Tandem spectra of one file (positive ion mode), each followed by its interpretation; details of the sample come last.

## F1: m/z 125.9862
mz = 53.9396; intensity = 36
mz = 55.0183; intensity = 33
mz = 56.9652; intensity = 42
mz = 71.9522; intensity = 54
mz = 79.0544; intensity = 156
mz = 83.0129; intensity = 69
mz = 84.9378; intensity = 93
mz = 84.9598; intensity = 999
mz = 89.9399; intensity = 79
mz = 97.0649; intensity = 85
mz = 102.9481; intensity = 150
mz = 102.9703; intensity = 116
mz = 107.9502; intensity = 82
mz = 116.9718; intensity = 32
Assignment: Reads as inorganic or metal-containing ion. Confidence 0.80. RT = 1.1 min

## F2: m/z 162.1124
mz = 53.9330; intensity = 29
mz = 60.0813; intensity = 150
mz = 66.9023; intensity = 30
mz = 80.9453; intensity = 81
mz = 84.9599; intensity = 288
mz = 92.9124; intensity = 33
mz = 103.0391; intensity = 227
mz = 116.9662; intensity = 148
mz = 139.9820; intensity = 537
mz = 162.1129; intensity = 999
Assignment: The ion is C7H16NO3+. RT = 0.8 min

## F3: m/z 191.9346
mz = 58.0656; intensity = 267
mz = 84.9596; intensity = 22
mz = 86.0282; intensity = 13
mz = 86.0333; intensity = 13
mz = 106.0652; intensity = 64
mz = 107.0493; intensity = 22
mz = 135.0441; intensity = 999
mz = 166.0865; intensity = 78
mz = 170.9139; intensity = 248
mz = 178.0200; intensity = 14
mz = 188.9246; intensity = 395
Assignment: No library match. No formula scored well. RT = 0.7 min

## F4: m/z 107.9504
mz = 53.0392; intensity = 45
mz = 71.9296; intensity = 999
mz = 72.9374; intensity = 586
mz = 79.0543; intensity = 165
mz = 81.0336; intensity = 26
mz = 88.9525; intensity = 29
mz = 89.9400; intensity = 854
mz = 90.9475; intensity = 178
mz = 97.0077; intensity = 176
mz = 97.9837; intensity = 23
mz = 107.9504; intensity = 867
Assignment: Reads as inorganic or metal-containing ion. Confidence 0.80. RT = 0.7 min

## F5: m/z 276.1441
mz = 52.9317; intensity = 19
mz = 75.9149; intensity = 22
mz = 87.0441; intensity = 999; ion = C4H7O2+ (piece *CCOC(C)=O)
mz = 180.8884; intensity = 34
mz = 195.8750; intensity = 21
mz = 197.8905; intensity = 174
mz = 208.8832; intensity = 120
mz = 215.9023; intensity = 45
mz = 216.1234; intensity = 139; ion = C10H18NO4+ (piece *CCN(CCOC(C)=O)CCOC(C)=O)
mz = 226.8943; intensity = 39
mz = 235.8708; intensity = 41
mz = 253.8802; intensity = 243
mz = 276.1438; intensity = 95; ion = C12H22NO6+ precursor
Assignment: [M+H]+ of C12H21NO6, probably 2-[bis(2-acetyloxyethyl)amino]ethyl acetate, CC(=O)OCCN(CCOC(C)=O)CCOC(C)=O. Confidence 0.74. RT = 0.6 min.
Chance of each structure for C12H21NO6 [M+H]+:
2-[bis(2-acetyloxyethyl)amino]ethyl acetate, CC(=O)OCCN(CCOC(C)=O)CCOC(C)=O: 0.74
other: 0.26

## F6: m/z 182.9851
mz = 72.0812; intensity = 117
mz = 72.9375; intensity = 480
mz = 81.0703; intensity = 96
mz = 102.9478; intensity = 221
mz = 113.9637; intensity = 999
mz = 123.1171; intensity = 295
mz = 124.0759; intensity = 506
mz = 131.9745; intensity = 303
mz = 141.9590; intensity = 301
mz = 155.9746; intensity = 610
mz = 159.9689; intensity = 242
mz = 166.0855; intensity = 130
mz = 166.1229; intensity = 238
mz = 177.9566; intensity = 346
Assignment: Reads as inorganic or metal-containing ion. Confidence 0.80. RT = 0.6 min

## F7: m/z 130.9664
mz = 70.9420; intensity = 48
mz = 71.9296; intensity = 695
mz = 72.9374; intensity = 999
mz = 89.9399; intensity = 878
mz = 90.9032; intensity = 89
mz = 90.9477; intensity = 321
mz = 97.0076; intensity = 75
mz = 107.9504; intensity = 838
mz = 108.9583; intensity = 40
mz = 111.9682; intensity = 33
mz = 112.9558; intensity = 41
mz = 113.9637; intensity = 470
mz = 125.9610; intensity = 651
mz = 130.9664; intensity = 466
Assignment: Reads as inorganic or metal-containing ion. Confidence 0.80. RT = 1.1 min

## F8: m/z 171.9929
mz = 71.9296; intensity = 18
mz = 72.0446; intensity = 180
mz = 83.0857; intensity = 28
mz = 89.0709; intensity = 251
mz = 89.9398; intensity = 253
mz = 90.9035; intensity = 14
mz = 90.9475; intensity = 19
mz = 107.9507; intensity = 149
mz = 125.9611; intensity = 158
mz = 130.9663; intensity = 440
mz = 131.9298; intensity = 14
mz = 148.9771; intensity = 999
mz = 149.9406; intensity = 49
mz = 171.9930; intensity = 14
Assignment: Reads as inorganic or metal-containing ion. Confidence 0.80. RT = 1.1 min

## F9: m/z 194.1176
mz = 54.0272; intensity = 7
mz = 58.0656; intensity = 189; ion = C3H8N+
mz = 70.9453; intensity = 10
mz = 107.0491; intensity = 20
mz = 122.0097; intensity = 10
mz = 135.0441; intensity = 611; ion = C8H7O2+
mz = 136.0472; intensity = 17
mz = 170.9141; intensity = 136
mz = 188.9246; intensity = 275
mz = 194.1176; intensity = 999; ion = C11H16NO2+ precursor
Assignment: Tentatively (4-carboxyphenyl)methyl-trimethylazanium, C[N+](C)(C)Cc1ccc(C(=O)O)cc1 or a related isomer (C11H16NO2, [M]+). Class: Benzene and substituted derivatives. Confidence 0.52. RT = 0.7 min.
Chance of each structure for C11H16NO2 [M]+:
(4-carboxyphenyl)methyl-trimethylazanium, C[N+](C)(C)Cc1ccc(C(=O)O)cc1: 0.39
(3-carboxyphenyl)methyl-trimethylazanium, C[N+](C)(C)Cc1cccc(C(=O)O)c1: 0.03
other: 0.58

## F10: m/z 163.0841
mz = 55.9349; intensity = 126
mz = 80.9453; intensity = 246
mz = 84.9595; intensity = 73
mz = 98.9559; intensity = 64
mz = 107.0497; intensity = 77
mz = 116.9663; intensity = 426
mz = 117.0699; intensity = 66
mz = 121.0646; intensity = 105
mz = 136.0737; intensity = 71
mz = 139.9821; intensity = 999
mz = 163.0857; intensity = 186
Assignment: Reads as inorganic or metal-containing ion. A better scan would help confirm this. Confidence 0.78. RT = 1.1 min

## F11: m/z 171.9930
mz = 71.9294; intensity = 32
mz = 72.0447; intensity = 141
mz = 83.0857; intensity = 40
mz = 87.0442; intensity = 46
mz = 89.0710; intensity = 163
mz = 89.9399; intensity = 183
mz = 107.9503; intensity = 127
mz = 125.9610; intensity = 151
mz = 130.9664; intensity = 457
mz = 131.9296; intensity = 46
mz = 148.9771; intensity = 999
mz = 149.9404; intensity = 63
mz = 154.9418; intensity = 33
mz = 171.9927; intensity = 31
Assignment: Reads as inorganic or metal-containing ion. Confidence 0.80. RT = 0.6 min

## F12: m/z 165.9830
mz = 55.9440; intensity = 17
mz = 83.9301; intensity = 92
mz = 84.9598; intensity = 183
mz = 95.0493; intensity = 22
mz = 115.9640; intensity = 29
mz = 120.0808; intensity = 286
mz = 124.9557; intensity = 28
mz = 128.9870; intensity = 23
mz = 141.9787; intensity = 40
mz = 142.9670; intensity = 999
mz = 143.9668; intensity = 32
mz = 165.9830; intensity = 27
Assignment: Reads as inorganic or metal-containing ion. Confidence 0.80. RT = 0.7 min

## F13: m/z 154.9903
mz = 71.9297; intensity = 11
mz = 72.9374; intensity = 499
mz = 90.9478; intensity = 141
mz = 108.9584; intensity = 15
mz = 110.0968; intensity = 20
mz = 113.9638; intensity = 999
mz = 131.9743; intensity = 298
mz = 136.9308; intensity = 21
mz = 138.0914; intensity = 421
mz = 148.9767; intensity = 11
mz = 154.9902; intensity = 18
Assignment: Reads as inorganic or metal-containing ion. Confidence 0.80. RT = 0.6 min

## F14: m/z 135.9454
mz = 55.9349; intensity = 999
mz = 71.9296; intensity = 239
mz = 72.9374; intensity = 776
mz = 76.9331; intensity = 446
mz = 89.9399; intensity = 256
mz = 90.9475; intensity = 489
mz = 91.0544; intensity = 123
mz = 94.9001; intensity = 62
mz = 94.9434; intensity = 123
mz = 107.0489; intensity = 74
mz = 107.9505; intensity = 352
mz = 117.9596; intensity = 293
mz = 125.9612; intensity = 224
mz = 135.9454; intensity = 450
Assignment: Reads as inorganic or metal-containing ion. Confidence 0.80. RT = 0.7 min

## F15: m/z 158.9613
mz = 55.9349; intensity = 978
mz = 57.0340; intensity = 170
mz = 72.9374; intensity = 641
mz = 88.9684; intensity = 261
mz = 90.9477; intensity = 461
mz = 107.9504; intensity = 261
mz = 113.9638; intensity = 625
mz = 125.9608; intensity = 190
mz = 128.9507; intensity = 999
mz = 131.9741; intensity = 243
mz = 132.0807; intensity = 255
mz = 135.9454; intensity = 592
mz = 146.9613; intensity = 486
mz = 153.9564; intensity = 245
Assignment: Reads as inorganic or metal-containing ion. Confidence 0.80. RT = 0.9 min

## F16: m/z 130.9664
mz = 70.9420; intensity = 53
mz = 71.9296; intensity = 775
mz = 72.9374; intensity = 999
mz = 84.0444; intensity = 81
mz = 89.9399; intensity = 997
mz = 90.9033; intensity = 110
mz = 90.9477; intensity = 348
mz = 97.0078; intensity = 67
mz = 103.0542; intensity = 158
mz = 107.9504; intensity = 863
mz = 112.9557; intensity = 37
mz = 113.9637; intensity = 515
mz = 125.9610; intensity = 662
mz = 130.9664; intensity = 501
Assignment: Reads as inorganic or metal-containing ion. Confidence 0.80. RT = 0.5 min

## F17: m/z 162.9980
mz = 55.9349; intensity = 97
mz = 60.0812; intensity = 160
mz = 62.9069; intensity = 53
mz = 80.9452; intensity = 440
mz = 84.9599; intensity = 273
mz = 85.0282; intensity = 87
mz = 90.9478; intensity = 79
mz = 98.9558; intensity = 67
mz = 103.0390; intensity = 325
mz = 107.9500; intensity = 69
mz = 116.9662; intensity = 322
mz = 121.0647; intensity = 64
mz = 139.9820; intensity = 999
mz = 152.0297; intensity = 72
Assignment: Reads as inorganic or metal-containing ion. Confidence 0.80. RT = 0.8 min

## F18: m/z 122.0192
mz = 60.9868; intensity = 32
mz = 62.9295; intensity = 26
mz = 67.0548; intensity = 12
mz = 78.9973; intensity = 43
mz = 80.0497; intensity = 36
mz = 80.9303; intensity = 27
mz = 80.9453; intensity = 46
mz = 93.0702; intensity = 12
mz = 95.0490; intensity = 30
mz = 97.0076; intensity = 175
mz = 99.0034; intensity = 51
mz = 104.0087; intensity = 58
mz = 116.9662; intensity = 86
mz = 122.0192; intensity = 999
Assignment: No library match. No formula scored well. Neutral losses: H2O to 104.0087. RT = 0.9 min

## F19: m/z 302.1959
mz = 62.0604; intensity = 47; ion = C2H8NO+
mz = 67.0547; intensity = 10
mz = 81.0702; intensity = 69; ion = C6H9+
mz = 84.0811; intensity = 37
mz = 95.0852; intensity = 10
mz = 102.0914; intensity = 999; ion = C5H12NO+
mz = 103.0947; intensity = 35
mz = 123.1168; intensity = 292; ion = C9H15+
mz = 128.1071; intensity = 43; ion = C7H14NO+
mz = 302.1959; intensity = 556; ion = C15H28NO5+ precursor
Assignment: Tentatively CC1(C)CC(OC(=O)CCC(=O)O)CC(C)(C)N1CCO (C15H27NO5, [M+H]+). Confidence 0.66. RT = 0.6 min.
Chance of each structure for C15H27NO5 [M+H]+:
CC1(C)CC(OC(=O)CCC(=O)O)CC(C)(C)N1CCO: 0.66
CC1(C)CC(O)CC(C)(C)N1CCOC(=O)CCC(=O)O: 0.05
CCON1C(C)(C)CC(OC(=O)CCC(=O)O)CC1(C)C: 0.04
CC(O)N1C(C)(C)CC(OC(=O)CCC(=O)O)CC1(C)C: 0.03
other: 0.22

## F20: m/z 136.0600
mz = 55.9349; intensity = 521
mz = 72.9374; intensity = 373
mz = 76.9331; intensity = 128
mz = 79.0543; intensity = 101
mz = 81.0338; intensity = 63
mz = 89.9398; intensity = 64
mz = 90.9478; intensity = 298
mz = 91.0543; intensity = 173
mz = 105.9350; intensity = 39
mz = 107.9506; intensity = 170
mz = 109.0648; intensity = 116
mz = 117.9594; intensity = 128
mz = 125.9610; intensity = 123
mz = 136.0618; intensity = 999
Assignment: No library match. No formula scored well. RT = 0.9 min

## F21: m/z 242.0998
mz = 79.0664; intensity = 16
mz = 83.0608; intensity = 26
mz = 91.0127; intensity = 15
mz = 112.0369; intensity = 106; ion = C3H7NNaO2+
mz = 115.1150; intensity = 17
mz = 118.9044; intensity = 21
mz = 153.0525; intensity = 72; ion = C6H10NaO3+
mz = 171.9134; intensity = 17
mz = 199.9391; intensity = 18
mz = 224.0892; intensity = 109; ion = C9H15NNaO4+
mz = 242.0998; intensity = 999; ion = C9H17NNaO5+ precursor
Assignment: Tentatively pantothenic acid, CC(C)(CO)C(O)C(=O)NCCC(=O)O or a related isomer (C9H17NO5, [M+Na]+). A better scan would help confirm this. Confidence 0.54. RT = 0.6 min.
Chance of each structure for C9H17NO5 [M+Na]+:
pantothenic acid, CC(C)(CO)C(O)C(=O)NCCC(=O)O: 0.27
other: 0.73

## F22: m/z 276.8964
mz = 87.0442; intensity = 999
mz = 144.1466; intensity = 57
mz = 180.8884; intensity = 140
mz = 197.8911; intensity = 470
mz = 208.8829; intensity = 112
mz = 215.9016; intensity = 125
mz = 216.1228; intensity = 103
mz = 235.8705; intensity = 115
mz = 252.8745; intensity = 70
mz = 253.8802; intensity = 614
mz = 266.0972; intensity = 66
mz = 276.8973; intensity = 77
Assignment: Reads as inorganic or metal-containing ion. A better scan would help confirm this. Confidence 0.78. RT = 0.7 min

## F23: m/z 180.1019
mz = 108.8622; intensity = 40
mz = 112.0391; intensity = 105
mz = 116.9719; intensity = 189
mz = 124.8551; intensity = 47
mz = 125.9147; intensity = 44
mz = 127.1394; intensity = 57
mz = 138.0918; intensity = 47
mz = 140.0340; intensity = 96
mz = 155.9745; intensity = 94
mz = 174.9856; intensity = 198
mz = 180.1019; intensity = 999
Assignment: Ion C10H14NO2+, likely [M+H]+ of C10H13NO2; structure open. RT = 0.6 min

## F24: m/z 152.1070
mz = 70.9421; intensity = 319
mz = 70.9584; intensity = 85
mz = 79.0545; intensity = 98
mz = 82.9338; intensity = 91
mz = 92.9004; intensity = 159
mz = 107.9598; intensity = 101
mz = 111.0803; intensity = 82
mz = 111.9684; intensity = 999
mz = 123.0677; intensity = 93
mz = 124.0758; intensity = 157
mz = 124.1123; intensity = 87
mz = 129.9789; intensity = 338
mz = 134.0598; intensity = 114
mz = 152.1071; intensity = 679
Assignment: Ion formula probably C9H14NO+. A better scan would help confirm this. Much of the strong signal is not assigned to this ion. RT = 1.1 min

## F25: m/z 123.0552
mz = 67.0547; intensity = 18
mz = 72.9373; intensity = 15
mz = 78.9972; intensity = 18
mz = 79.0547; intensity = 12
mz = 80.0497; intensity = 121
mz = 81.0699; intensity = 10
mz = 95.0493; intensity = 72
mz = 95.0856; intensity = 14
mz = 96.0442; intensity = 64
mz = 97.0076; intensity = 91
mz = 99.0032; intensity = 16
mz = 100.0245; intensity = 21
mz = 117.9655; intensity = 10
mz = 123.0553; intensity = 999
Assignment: [M+H]+ of C6H6N2O, probably Nicotinamide, NC(=O)c1cccnc1. RT = 0.9 min

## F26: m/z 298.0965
mz = 61.0112; intensity = 26
mz = 70.0656; intensity = 104; ion = C4H8N+
mz = 84.0810; intensity = 15
mz = 87.0444; intensity = 17
mz = 120.0807; intensity = 340; ion = C8H10N+
mz = 121.0842; intensity = 30
mz = 129.1023; intensity = 51; ion = C6H13N2O+
mz = 136.0618; intensity = 999; ion = C5H6N5+
mz = 137.0571; intensity = 14
mz = 145.0320; intensity = 26
mz = 147.1133; intensity = 25
mz = 163.0433; intensity = 17
mz = 202.0175; intensity = 15
mz = 298.0963; intensity = 26; ion = C11H16N5O3S+ precursor
Assignment: Likely 5'-methylthioadenosine, CSCC1OC(n2cnc3c(N)ncnc32)C(O)C1O or a close isomer (C11H15N5O3S, [M+H]+). Class: 5'-deoxyribonucleosides. Confidence 0.72. RT = 0.9 min.
Chance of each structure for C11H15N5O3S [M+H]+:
5'-methylthioadenosine, CSCC1OC(n2cnc3c(N)ncnc32)C(O)C1O: 0.37
other: 0.63

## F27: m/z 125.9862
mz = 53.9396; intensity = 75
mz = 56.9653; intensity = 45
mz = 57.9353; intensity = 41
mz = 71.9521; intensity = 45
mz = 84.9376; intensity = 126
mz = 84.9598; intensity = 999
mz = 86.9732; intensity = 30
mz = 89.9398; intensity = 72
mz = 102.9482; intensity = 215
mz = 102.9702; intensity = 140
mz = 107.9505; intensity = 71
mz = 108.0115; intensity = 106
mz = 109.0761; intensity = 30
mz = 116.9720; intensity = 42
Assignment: Reads as inorganic or metal-containing ion. Confidence 0.80. RT = 0.6 min

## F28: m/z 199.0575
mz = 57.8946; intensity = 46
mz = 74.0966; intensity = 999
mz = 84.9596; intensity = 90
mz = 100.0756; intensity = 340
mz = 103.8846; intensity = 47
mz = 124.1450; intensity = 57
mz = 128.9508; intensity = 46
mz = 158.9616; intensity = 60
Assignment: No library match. No formula scored well. RT = 0.9 min

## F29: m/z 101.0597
mz = 55.0547; intensity = 479; ion = C4H7+
mz = 57.0704; intensity = 403; ion = C4H9+
mz = 59.0495; intensity = 109; ion = C3H7O+
mz = 59.0607; intensity = 36
mz = 59.9306; intensity = 105
mz = 60.9868; intensity = 86
mz = 72.0810; intensity = 57
mz = 72.9373; intensity = 155
mz = 74.0603; intensity = 36
mz = 78.9972; intensity = 181
mz = 83.0492; intensity = 440; ion = C5H7O+
mz = 89.0018; intensity = 67
mz = 97.0076; intensity = 694
mz = 101.0597; intensity = 999; ion = C5H9O2+ precursor
Assignment: Ion C5H9O2+, likely [M+H]+ of C5H8O2; structure open. Confidence 0.90. RT = 1.1 min.
Chance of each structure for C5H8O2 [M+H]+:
Acetylacetone, CC(=O)CC(C)=O: 0.16
4,4-dimethyloxetan-2-one, CC1(C)CC(=O)O1: 0.05
3,3-Dimethylacrylic acid, CC(C)=CC(=O)O: 0.04
Tiglic acid, CC=C(C)C(=O)O: 0.03
other: 0.72

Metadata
Organism or sample type: Mus musculus
MS platform: Q Exactive
Preparation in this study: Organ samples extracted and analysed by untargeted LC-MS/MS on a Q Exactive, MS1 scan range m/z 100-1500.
Sample metadata: material: trachea; sex: female
Project: ABX 3D Mouse Plates 22-28
